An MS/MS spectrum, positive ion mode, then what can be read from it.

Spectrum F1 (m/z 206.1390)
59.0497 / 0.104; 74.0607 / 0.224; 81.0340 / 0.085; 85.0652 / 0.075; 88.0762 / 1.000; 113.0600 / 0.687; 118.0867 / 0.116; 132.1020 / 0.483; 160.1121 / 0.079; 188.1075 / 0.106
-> Tentative composition C9H20NO4+. Elutes at 56 s.
Assigned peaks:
- 132.1020 C6H14NO2+ loss of C3H6O2
- 118.0867 C5H12NO2+ loss of C4H8O2
- 113.0600 C6H9O2+ loss of C3H11NO2
- 88.0762 C4H10NO+
- 85.0652 C5H9O+
- 81.0340 C5H5O+
- 74.0607 C3H8NO+
- 59.0497 C3H7O+

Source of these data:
Source given for the study: environmental samples
Mass spectrometer: Q Exactive
Study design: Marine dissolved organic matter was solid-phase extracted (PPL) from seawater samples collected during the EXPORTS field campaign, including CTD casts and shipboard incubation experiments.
Run details: method: LC-MS/MS positive mode, Q Exactive; material: seawater dissolved organic matter (PPL extract); setting: shipboard incubation experiment
Project: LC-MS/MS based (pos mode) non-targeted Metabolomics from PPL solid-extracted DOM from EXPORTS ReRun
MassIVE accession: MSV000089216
